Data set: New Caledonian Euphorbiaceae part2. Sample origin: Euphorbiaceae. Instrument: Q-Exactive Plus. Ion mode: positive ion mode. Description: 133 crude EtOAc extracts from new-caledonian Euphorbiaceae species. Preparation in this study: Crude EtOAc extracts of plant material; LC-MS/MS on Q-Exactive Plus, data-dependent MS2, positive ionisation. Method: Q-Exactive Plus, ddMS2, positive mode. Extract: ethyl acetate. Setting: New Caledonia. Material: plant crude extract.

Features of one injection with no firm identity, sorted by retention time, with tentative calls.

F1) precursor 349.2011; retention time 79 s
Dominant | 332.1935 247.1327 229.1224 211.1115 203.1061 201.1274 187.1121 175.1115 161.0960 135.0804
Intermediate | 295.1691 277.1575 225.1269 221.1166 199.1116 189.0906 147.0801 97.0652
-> Low-mass fragments fit 135.0804 C9H11O+, 97.0652 C6H9O+.

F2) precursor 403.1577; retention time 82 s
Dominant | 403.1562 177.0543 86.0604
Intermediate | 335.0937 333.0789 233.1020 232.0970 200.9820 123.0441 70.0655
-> Low-mass fragments fit 123.0441 C7H7O2+, 86.0604 C4H8NO+, 70.0655 C4H8N+.

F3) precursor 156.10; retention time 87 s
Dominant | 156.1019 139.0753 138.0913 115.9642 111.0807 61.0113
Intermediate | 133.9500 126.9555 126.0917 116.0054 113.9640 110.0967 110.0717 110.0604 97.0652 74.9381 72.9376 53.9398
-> Low-mass fragments fit 138.0913 C8H12NO+, 110.0717 C5H8N3+, 110.0604 C6H8NO+.

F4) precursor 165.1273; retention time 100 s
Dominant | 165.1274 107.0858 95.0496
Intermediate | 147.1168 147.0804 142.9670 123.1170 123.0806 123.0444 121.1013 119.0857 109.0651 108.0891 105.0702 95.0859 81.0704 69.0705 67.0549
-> Low-mass fragments fit 123.1170 C9H15+, 123.0806 C8H11O+, 119.0857 C9H11+, 109.0651 C7H9O+, 107.0858 C8H11+, 105.0702 C8H9+, 95.0859 C7H11+, 95.0496 C6H7O+, 81.0704 C6H9+, 69.0705 C5H9+, 67.0549 C5H7+.

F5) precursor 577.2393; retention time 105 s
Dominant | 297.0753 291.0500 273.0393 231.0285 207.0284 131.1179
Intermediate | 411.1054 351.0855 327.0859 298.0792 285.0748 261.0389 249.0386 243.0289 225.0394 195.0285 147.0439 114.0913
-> Low-mass fragments fit 131.1179 C6H15N2O+, 114.0913 C6H12NO+.

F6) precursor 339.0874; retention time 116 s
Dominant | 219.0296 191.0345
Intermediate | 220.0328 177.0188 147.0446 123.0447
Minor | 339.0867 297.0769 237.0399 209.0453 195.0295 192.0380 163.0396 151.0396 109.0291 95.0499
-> Low-mass fragments fit 123.0447 C7H7O2+.

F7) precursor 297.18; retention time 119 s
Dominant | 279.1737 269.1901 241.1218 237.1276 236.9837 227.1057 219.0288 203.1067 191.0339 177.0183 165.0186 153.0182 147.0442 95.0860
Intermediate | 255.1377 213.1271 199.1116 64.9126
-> Low-mass fragments fit 95.0860 C7H11+.

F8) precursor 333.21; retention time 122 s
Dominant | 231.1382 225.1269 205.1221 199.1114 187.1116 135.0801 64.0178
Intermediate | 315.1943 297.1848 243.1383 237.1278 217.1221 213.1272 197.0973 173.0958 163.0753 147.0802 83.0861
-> Low-mass fragments fit 83.0861 C6H11+, 64.0178 C4H2N+.

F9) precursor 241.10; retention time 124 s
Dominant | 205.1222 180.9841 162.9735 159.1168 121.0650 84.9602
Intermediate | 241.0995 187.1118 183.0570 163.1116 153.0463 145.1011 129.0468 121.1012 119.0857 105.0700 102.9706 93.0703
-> Low-mass fragments fit 159.1168 C12H15+, 145.1011 C11H13+, 121.0650 C8H9O+, 119.0857 C9H11+, 105.0700 C8H9+, 93.0703 C7H9+.

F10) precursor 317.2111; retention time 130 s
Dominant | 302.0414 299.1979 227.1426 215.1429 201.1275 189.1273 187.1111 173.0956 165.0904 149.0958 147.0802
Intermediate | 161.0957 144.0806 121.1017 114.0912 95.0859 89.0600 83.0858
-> Low-mass fragments fit 114.0912 C6H12NO+, 95.0859 C7H11+, 89.0600 C4H9O2+, 83.0858 C6H11+. Possible markers: 89.0600 (polyethylene glycol unit).

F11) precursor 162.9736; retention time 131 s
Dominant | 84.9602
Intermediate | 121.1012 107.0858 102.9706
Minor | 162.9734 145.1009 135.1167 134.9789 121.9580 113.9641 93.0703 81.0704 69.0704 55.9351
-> Likely inorganic or metal-containing ion.

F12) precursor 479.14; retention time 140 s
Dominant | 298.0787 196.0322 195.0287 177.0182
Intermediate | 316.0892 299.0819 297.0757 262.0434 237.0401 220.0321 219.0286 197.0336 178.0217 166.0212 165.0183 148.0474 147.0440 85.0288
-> Low-mass fragments fit 85.0288 C4H5O2+.

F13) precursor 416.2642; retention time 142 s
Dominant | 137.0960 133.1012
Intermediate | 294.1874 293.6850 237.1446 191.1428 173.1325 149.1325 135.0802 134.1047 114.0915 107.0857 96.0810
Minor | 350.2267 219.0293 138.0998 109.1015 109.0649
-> Low-mass fragments fit 173.1325 C13H17+, 149.1325 C11H17+, 137.0960 C9H13O+, 114.0915 C6H12NO+, 107.0857 C8H11+, 96.0810 C6H10N+.

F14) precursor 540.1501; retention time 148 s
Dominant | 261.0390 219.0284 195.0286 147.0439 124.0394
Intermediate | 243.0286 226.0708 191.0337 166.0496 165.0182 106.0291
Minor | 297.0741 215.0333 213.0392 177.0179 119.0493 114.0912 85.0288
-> Low-mass fragments fit 124.0394 C6H6NO2+.

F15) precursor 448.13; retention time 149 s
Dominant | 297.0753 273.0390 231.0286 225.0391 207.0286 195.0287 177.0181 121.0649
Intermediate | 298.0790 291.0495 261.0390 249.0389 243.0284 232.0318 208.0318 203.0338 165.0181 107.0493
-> Ion formula probably C22H23O10+. The selected precursor is its M+1 isotope peak.

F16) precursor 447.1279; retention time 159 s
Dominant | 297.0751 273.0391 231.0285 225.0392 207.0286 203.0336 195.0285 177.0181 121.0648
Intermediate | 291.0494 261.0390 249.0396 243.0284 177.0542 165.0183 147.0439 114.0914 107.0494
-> Low-mass fragments fit 121.0648 C8H9O+, 114.0914 C6H12NO+, 107.0494 C7H7O+.

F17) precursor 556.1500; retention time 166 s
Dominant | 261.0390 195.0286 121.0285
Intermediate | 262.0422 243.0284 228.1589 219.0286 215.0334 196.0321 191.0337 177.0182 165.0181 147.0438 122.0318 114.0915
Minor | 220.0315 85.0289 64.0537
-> Ion formula probably C28H27O12+. The selected precursor is its M+1 isotope peak.

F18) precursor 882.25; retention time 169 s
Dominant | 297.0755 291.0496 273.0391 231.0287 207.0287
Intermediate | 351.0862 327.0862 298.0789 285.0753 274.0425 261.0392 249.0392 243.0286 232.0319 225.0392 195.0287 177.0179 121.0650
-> Low-mass fragments fit 121.0650 C8H9O+.

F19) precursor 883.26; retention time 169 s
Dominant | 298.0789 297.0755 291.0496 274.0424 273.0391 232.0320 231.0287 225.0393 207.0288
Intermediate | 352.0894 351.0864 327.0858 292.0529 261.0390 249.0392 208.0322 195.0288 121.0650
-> Low-mass fragments fit 121.0650 C8H9O+.

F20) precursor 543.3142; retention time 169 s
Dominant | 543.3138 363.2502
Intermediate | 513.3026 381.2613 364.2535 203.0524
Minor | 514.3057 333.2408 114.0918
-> Unassigned.

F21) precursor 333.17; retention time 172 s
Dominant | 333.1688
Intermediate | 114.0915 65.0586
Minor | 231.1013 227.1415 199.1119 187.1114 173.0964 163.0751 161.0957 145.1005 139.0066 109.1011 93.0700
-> Low-mass fragments fit 114.0915 C6H12NO+, 109.1011 C8H13+, 93.0700 C7H9+.

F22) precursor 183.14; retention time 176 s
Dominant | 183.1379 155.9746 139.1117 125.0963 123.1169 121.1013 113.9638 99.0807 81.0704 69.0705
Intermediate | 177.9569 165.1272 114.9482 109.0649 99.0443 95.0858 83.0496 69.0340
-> Low-mass fragments fit 125.0963 C8H13O+, 123.1169 C9H15+, 109.0649 C7H9O+, 99.0807 C6H11O+, 99.0443 C5H7O2+, 95.0858 C7H11+, 83.0496 C5H7O+, 81.0704 C6H9+, 69.0705 C5H9+, 69.0340 C4H5O+.

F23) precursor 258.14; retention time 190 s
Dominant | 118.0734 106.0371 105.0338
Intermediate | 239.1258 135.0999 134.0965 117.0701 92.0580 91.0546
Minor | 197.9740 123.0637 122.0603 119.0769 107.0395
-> Ion formula probably C16H18NO2+. The selected precursor is its M+2 isotope peak.

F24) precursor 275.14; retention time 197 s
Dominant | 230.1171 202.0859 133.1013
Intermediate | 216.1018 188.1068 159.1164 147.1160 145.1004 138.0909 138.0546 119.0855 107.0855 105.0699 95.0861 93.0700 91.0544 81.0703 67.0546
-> Low-mass fragments fit 159.1164 C12H15+, 119.0855 C9H11+, 107.0855 C8H11+, 105.0699 C8H9+, 95.0861 C7H11+, 93.0700 C7H9+, 91.0544 C7H7+, 81.0703 C6H9+, 67.0546 C5H7+.

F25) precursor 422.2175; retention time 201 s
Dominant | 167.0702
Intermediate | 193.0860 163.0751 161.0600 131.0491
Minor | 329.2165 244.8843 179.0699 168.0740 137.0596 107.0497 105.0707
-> Not annotated.
